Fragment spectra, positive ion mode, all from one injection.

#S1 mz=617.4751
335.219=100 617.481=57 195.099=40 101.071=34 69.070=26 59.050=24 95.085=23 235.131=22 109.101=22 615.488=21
Small ions: 101.071 C4H9N2O+, 69.070 C5H9+, 59.050 C3H7O+. Elutes at 559 s.

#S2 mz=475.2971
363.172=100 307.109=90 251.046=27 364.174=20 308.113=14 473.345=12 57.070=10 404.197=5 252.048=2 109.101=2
Likely formula C28H43O4P ([M+H]+, ion C28H44O4P+). Elutes at 559 s.
Possible structures for C28H43O4P [M+H]+ (probability): bis(2,4-ditert-butylphenyl) hydrogen phosphate, CC(C)(C)c1ccc(OP(=O)(O)Oc2ccc(C(C)(C)C)cc2C(C)(C)C)c(C(C)(C)C)c1: 30%; bis(2,6-ditert-butylphenyl) hydrogen phosphate, CC(C)(C)c1cccc(C(C)(C)C)c1OP(=O)(O)Oc1c(C(C)(C)C)cccc1C(C)(C)C: 7%; CC(C)(C)CC(C)(C)c1ccc(OP(=O)(O)Oc2ccc(C(C)(C)CC(C)(C)C)cc2)cc1: 4%; bis(3,5-ditert-butylphenyl) hydrogen phosphate, CC(C)(C)c1cc(OP(=O)(O)Oc2cc(C(C)(C)C)cc(C(C)(C)C)c2)cc(C(C)(C)C)c1: 3%; something else: 56%

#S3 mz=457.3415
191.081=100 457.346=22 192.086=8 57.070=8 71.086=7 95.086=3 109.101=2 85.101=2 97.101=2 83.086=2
Small ions: 71.086 C5H11+, 57.070 C4H9+. Ranked ion formulas (unconfirmed): C28H45N2O3+ 0.73. If right, neutral C28H44N2O3, [M+H]+. Elutes at 562 s.

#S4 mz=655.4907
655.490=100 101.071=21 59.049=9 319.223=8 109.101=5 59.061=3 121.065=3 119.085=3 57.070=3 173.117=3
Small ions: 109.101 C8H13+, 101.071 C4H9N2O+, 59.049 C3H7O+. Elutes at 559 s.

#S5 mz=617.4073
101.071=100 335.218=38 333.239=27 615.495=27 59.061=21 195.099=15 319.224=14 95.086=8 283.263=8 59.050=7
Small ions: 101.071 C4H9N2O+, 95.086 C7H11+, 59.061 C2H7N2+. Elutes at 554 s.

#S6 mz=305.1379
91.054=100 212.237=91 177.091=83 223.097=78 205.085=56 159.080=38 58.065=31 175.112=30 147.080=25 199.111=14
Precursor loses C6H10O4 to 159.080. Tentative composition C17H21O5+. Elutes at 554 s.

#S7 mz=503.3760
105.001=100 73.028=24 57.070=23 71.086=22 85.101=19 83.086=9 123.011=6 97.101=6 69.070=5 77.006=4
Tentative composition C28H55O5S+. Elutes at 551 s.

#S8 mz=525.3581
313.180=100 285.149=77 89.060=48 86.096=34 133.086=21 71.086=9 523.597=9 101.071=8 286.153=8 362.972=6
Small ions: 133.086 C6H13O3+, 89.060 C4H9O2+, 86.096 C5H12N+. Possible markers: 133.086 (polyethylene glycol unit), 89.060 (polyethylene glycol unit), 86.096 (leucine or isoleucine immonium). Elutes at 551 s.

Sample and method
Listed for the study as a whole: Alternaria sp. CIGOM4, Penicillium echinulatum CONTIG4, Biatriospora sp. CIGOM2, Penicillium sp. CIGOM10
Instrument: Q Exactive Plus
Material: rice culture organic extract
Data set: CIGOM SELECTED 15 g 20210726 MASSIVE
